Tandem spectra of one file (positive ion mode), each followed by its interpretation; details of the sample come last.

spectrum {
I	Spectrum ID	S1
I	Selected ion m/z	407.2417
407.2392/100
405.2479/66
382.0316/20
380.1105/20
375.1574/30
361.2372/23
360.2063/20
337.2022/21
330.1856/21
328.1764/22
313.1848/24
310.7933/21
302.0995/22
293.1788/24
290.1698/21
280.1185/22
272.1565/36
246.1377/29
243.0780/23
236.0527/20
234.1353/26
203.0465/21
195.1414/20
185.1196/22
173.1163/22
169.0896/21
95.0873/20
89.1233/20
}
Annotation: Tentative composition C21H36NaO6+. This ion alone may not settle the call. Some main peaks are unassigned, so the spectrum may be mixed. Observed at 287 s.

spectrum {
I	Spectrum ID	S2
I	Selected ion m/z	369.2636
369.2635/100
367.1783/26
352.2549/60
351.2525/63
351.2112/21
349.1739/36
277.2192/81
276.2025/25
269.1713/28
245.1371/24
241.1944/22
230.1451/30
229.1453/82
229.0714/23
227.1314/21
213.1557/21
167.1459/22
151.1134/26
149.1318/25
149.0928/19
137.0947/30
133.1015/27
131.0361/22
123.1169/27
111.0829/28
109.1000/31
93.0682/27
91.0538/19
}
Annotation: Tentative composition C21H37O5+. Some main peaks are unassigned, so the spectrum may be mixed. Observed at 298 s.

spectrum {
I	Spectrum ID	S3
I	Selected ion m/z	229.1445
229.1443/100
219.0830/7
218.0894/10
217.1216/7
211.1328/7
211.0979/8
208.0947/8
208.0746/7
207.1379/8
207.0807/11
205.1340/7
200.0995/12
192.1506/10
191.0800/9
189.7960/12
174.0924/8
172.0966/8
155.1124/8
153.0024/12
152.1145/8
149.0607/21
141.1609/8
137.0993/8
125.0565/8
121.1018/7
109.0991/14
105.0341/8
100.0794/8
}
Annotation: Tentative composition C12H21O4+. This scan alone may not settle the call. Observed at 306 s.

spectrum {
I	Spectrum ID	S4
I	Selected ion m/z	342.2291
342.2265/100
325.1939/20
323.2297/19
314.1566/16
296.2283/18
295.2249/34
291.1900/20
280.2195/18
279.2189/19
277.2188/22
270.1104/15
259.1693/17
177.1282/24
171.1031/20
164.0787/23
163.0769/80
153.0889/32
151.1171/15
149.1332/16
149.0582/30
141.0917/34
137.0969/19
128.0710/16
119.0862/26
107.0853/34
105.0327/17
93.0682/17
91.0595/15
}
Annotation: Tentative composition C18H32NO5+. Observed at 280 s.

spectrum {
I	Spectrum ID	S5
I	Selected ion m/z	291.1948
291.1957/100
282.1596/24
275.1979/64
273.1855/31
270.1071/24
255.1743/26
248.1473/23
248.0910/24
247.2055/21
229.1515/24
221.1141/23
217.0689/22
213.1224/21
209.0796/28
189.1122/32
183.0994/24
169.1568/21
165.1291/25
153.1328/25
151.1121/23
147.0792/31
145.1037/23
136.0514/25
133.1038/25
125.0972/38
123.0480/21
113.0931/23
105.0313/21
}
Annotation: Tentative composition C18H27O3+. Some main peaks are unassigned, so the spectrum may be mixed. Observed at 285 s.

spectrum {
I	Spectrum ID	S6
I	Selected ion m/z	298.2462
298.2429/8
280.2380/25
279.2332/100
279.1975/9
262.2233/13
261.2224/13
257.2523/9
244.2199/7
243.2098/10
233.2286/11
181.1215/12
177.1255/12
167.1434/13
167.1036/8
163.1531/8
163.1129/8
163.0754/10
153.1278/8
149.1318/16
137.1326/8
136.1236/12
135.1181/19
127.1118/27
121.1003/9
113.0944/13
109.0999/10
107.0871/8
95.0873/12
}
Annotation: Tentative composition C18H33O3+. What was isolated is the M+1 isotope of that ion. Observed at 300 s.

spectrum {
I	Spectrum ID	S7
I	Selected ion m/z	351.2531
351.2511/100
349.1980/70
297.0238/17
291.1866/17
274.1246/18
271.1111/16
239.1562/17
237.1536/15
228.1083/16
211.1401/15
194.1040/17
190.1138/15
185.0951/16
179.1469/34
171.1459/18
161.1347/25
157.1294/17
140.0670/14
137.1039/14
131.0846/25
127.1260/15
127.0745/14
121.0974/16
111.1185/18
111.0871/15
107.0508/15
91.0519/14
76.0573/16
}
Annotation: Tentative composition C21H35O4+. Some main peaks are unassigned, so the spectrum may be mixed. Observed at 295 s.

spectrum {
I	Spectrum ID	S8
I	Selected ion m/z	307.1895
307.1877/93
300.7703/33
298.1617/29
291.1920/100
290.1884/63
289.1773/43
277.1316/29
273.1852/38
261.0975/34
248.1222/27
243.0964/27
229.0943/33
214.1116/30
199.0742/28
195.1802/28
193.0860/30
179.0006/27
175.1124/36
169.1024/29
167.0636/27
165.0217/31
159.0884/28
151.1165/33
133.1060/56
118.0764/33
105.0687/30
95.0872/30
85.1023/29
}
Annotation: Tentative composition C18H27O4+. This scan alone may not settle the call. Some main peaks are unassigned, so the spectrum may be mixed. Observed at 300 s.

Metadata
Organism or sample type: Homo sapiens
Acquired on: maXis (Bruker Daltonics maXis series)
Preparation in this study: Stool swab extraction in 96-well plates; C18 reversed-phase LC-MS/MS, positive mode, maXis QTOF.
Sample: material: human stool
Data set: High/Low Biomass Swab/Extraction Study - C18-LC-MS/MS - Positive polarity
